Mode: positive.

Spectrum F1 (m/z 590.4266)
57.070: 15 C4H9+ | 71.086: 34 C5H11+ | 85.101: 14 C6H13+ | 87.044: 14 C4H7O2+ | 89.060: 100 | 121.065: 22 C8H9O+ | 131.909: 3 | 133.086: 56 | 147.080: 5 C10H11O+ | 165.091: 9 C10H13O2+ | 177.112: 15 | 209.117: 4 | 247.206: 19 C17H27O+ | 291.231: 25 C19H31O2+ | 298.861: 4 | 310.172: 4 | 562.673: 4 | 586.641: 4
Annotation?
[M+NH4]+ of C31H56O9; a weak lead is CCCCCCCCCc1ccc(OCCOCCOCCOCCOCCOCCOCCOCCO)cc1 or something close to it. Class: Phenol ethers. Confidence 0.53. It comes off at 10.6 min.
Chance of each structure for C31H56O9 [M+NH4]+: CCCCCCCCCc1ccc(OCCOCCOCCOCCOCCOCCOCCOCCO)cc1, p=0.25 | CCCCCCC(C)(C)c1ccc(OCCOCCOCCOCCOCCOCCOCCOCCO)cc1, p=0.07 | CCC(C)CCC(CC)c1ccc(OCCOCCOCCOCCOCCOCCOCCOCCO)cc1, p=0.03 | none of these, p=0.65

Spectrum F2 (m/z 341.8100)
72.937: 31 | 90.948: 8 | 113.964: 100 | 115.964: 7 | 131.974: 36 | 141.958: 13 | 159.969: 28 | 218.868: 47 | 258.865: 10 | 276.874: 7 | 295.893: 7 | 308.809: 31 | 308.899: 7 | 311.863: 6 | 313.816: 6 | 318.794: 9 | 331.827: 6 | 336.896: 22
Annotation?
Reads as inorganic or metal-containing ion. Confidence 0.80. It comes off at 13.9 min.

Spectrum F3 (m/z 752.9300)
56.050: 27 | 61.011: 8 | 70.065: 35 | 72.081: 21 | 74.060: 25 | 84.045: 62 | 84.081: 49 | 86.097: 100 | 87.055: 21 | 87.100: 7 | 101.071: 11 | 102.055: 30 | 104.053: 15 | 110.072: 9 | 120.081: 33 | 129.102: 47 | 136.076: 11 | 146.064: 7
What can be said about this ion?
Small ions: 136.076 C8H10NO+, 129.102 C6H13N2O+, 120.081 C8H10N+, 102.055 C4H8NO2+, 101.071 C4H9N2O+, 87.055 C3H7N2O+, 86.097 C5H12N+, 84.081 C5H10N+, 84.045 C4H6NO+, 74.060 C3H8NO+, 72.081 C4H10N+, 70.065 C4H8N+, 56.050 C3H6N+. It comes off at 10.2 min.

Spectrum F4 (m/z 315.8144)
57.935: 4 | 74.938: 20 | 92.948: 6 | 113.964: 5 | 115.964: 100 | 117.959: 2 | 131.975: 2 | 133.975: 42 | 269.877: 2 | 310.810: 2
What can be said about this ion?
Reads as inorganic or metal-containing ion. Confidence 0.80. It comes off at 13.9 min.

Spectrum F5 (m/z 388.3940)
58.066: 30 C3H8N+ | 65.999: 2 | 81.069: 2 | 89.060: 2 | 91.054: 73 C7H7+ | 127.032: 2 | 244.742: 2 | 262.705: 2 | 296.332: 31 C20H42N+ loss of C7H8 | 364.834: 3 | 388.394: 100 precursor
Annotation?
[M]+ of C27H50N; probably N-Benzyldimethylstearyl ammonium, CCCCCCCCCCCCCCCCCC[N+](C)(C)Cc1ccccc1 or a near isomer. Confidence 0.81. It comes off at 10.6 min.
Chance of each structure for C27H50N [M]+: N-Benzyldimethylstearyl ammonium, CCCCCCCCCCCCCCCCCC[N+](C)(C)Cc1ccccc1, p=0.81 | none of these, p=0.19

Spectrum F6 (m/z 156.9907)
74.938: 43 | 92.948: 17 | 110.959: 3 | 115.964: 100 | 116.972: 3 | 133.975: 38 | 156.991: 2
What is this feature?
Reads as inorganic or metal-containing ion. Confidence 0.80. It comes off at 14.0 min.

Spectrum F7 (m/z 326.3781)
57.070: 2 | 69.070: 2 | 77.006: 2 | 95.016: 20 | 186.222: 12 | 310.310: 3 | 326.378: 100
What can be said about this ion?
The ion is C22H48N+. It comes off at 10.5 min.

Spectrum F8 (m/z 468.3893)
57.070: 10 C4H9+ | 71.086: 29 C5H11+ | 81.112: 7 | 83.932: 7 | 83.977: 7 | 89.060: 100 | 115.853: 9 | 122.933: 7 | 133.086: 58 | 223.073: 7 | 283.176: 9 C12H27O7+
What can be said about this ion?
[M+NH4]+ of C24H50O7; a weak lead is Hexaethylene glycol monododecyl ether, CCCCCCCCCCCCOCCOCCOCCOCCOCCOCCO or something close to it. Confidence 0.57. It comes off at 10.7 min.
Chance of each structure for C24H50O7 [M+NH4]+: Hexaethylene glycol monododecyl ether, CCCCCCCCCCCCOCCOCCOCCOCCOCCOCCO, p=0.57 | none of these, p=0.43

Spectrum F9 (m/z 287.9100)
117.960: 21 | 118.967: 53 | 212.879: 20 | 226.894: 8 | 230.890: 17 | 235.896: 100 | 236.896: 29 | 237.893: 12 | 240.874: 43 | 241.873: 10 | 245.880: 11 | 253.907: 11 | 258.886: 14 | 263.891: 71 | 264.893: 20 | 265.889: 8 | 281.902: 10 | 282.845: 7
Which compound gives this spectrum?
Reads as inorganic or metal-containing ion. Confidence 0.80. It comes off at 14.0 min.

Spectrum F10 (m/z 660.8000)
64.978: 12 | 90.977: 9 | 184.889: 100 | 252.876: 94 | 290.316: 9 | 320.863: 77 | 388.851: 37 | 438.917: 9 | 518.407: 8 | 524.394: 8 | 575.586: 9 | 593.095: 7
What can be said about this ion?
Reads as inorganic or metal-containing ion. Confidence 0.80. It comes off at 13.8 min.

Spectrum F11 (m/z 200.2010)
57.070: 3 | 74.060: 3 | 74.097: 87 C4H12N+ | 75.100: 4 | 83.086: 5 C6H11+ | 88.076: 17 C4H10NO+ | 100.076: 24 C5H10NO+ | 102.091: 6 C5H12NO+ loss of C7H14 | 117.960: 14 | 126.945: 3 | 135.971: 4 | 177.957: 4 | 186.807: 3 | 200.201: 100 precursor
Which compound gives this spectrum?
C12H26NO+; most likely C12H25NO as [M+H]+. No structure assigned. Confidence 0.97. It comes off at 10.5 min.
Chance of each structure for C12H25NO [M+H]+: N,N-diethyloctanamide, CCCCCCCC(=O)N(CC)CC, p=0.23 | Dodecanamide, CCCCCCCCCCCC(N)=O, p=0.04 | none of these, p=0.73

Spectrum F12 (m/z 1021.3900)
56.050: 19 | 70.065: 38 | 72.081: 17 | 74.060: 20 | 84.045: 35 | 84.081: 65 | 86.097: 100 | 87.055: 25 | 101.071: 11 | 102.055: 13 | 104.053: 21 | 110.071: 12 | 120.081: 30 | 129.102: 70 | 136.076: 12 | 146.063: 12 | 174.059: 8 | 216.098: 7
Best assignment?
Small ions: 136.076 C8H10NO+, 129.102 C6H13N2O+, 120.081 C8H10N+, 110.071 C5H8N3+, 102.055 C4H8NO2+, 101.071 C4H9N2O+, 87.055 C3H7N2O+, 86.097 C5H12N+, 84.081 C5H10N+, 84.045 C4H6NO+, 74.060 C3H8NO+, 72.081 C4H10N+, 70.065 C4H8N+, 56.050 C3H6N+. It comes off at 10.1 min.

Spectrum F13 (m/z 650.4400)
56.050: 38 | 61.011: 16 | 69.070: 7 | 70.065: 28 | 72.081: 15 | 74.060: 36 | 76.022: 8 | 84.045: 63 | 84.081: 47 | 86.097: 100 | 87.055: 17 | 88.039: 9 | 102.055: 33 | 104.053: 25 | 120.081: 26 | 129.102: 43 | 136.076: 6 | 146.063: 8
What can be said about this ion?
Small ions: 136.076 C8H10NO+, 120.081 C8H10N+, 102.055 C4H8NO2+, 88.039 C3H6NO2+, 87.055 C3H7N2O+, 86.097 C5H12N+, 84.081 C5H10N+, 84.045 C4H6NO+, 74.060 C3H8NO+, 72.081 C4H10N+, 70.065 C4H8N+, 69.070 C5H9+, 56.050 C3H6N+. It comes off at 10.1 min.

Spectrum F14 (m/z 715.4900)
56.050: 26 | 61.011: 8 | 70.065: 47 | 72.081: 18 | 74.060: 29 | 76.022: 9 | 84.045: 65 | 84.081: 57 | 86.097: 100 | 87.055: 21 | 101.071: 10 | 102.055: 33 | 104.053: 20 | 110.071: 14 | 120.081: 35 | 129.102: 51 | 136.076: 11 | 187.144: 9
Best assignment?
Small ions: 136.076 C8H10NO+, 129.102 C6H13N2O+, 120.081 C8H10N+, 110.071 C5H8N3+, 102.055 C4H8NO2+, 101.071 C4H9N2O+, 87.055 C3H7N2O+, 86.097 C5H12N+, 84.081 C5H10N+, 84.045 C4H6NO+, 74.060 C3H8NO+, 72.081 C4H10N+, 70.065 C4H8N+, 56.050 C3H6N+. It comes off at 10.1 min.

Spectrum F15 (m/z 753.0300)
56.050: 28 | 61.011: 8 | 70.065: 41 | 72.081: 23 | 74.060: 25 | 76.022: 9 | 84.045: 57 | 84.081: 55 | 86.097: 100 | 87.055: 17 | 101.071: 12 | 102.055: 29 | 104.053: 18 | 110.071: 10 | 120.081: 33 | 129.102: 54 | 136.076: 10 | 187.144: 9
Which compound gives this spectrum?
Small ions: 136.076 C8H10NO+, 129.102 C6H13N2O+, 120.081 C8H10N+, 110.071 C5H8N3+, 102.055 C4H8NO2+, 101.071 C4H9N2O+, 87.055 C3H7N2O+, 86.097 C5H12N+, 84.081 C5H10N+, 84.045 C4H6NO+, 74.060 C3H8NO+, 72.081 C4H10N+, 70.065 C4H8N+, 56.050 C3H6N+. It comes off at 10.1 min.

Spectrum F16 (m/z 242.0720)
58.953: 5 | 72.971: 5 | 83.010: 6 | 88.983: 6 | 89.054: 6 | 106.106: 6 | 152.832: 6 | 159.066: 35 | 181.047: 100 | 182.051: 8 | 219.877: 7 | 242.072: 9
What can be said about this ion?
[M+Na]+ of C9H14O6, probably triacetin, CC(=O)OCC(COC(C)=O)OC(C)=O. Class: Glycerolipids. The selected precursor is its M+1 isotope peak. Confidence 0.84. It comes off at 7.3 min.

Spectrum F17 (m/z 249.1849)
57.070: 19 C4H9+ | 57.935: 9 | 77.085: 3 | 121.102: 2 | 137.059: 5 C8H9O2+ | 193.122: 71 C12H17O2+ loss of C4H8 | 199.892: 3 | 217.902: 4 | 226.879: 3 | 244.889: 5 | 249.185: 100 precursor
What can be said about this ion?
[M+H]+ of C16H24O2; probably 3',5'-Bis(tert-butyl)-4'-hydroxyacetophenone, CC(=O)c1cc(C(C)(C)C)c(O)c(C(C)(C)C)c1 or a near isomer. Confidence 0.70. It comes off at 10.5 min.
Chance of each structure for C16H24O2 [M+H]+: 3',5'-Bis(tert-butyl)-4'-hydroxyacetophenone, CC(=O)c1cc(C(C)(C)C)c(O)c(C(C)(C)C)c1, p=0.37 | 1-(3,5-ditert-butyl-2-hydroxyphenyl)ethanone, CC(=O)c1cc(C(C)(C)C)cc(C(C)(C)C)c1O, p=0.03 | 7-tert-butyl-2,2,8-trimethyl-3,4-dihydrochromen-6-ol, Cc1c2c(cc(O)c1C(C)(C)C)CCC(C)(C)O2, p=0.03 | none of these, p=0.57

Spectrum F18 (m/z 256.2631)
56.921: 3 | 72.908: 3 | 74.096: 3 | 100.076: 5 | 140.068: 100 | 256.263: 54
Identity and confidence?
Tentative composition C16H34NO+. This ion alone may not settle the call. Much of the strong signal is not assigned to this ion. It comes off at 10.3 min.

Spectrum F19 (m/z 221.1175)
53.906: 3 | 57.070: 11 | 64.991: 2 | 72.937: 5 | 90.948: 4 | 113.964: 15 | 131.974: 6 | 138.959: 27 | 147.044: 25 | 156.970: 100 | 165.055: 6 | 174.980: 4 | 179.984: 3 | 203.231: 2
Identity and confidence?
C13H17O3+; most likely C13H16O3 as [M+H]+. No structure assigned. Much of the strong signal is not assigned to this ion. It comes off at 10.5 min.

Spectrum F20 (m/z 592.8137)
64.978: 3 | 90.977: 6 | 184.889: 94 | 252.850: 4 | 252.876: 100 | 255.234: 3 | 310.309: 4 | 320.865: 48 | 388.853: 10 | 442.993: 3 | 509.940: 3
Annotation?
Reads as inorganic or metal-containing ion. Confidence 0.80. It comes off at 13.8 min.

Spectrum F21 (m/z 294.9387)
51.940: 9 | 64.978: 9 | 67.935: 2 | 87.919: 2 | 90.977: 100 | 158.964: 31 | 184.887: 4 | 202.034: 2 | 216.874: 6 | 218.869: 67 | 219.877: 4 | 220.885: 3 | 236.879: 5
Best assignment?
Reads as inorganic or metal-containing ion. Confidence 0.80. It comes off at 13.9 min.

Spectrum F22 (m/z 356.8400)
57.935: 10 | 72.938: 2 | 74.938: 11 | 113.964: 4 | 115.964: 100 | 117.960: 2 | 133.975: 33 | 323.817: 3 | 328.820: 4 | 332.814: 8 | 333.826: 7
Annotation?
Reads as inorganic or metal-containing ion. Confidence 0.80. It comes off at 14.0 min.

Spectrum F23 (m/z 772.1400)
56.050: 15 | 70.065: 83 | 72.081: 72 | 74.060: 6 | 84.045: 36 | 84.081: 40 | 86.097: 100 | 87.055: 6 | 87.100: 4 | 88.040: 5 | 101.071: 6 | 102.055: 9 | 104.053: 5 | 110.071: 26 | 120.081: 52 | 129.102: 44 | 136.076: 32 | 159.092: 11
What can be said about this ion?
Small ions: 159.092 C10H11N2+, 129.102 C6H13N2O+, 120.081 C8H10N+, 110.071 C5H8N3+, 102.055 C4H8NO2+, 101.071 C4H9N2O+, 87.055 C3H7N2O+, 86.097 C5H12N+, 84.081 C5H10N+, 84.045 C4H6NO+, 74.060 C3H8NO+, 72.081 C4H10N+, 70.065 C4H8N+, 56.050 C3H6N+. It comes off at 10.2 min.

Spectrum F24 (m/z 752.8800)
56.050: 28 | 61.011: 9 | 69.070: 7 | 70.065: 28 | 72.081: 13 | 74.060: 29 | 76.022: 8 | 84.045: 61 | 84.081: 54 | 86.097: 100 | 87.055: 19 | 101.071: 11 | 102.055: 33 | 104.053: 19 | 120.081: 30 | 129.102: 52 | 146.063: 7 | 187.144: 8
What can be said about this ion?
Small ions: 120.081 C8H10N+, 102.055 C4H8NO2+, 101.071 C4H9N2O+, 87.055 C3H7N2O+, 86.097 C5H12N+, 84.081 C5H10N+, 84.045 C4H6NO+, 74.060 C3H8NO+, 72.081 C4H10N+, 70.065 C4H8N+, 69.070 C5H9+, 56.050 C3H6N+. It comes off at 10.0 min.

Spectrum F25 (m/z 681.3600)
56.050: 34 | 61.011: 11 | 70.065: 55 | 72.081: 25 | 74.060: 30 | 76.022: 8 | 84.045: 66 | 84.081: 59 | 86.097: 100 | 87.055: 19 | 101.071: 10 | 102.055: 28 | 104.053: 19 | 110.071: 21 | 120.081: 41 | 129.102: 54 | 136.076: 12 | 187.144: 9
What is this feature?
Small ions: 136.076 C8H10NO+, 129.102 C6H13N2O+, 120.081 C8H10N+, 110.071 C5H8N3+, 102.055 C4H8NO2+, 101.071 C4H9N2O+, 87.055 C3H7N2O+, 86.097 C5H12N+, 84.081 C5H10N+, 84.045 C4H6NO+, 74.060 C3H8NO+, 72.081 C4H10N+, 70.065 C4H8N+, 56.050 C3H6N+. It comes off at 10.1 min.

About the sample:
Acquired on: Q Exactive
Sample: run type: blank; method: reverse phase C18, positive ESI, Q Exactive
Study: ABX 3D Mouse Plates 1-16
Accession: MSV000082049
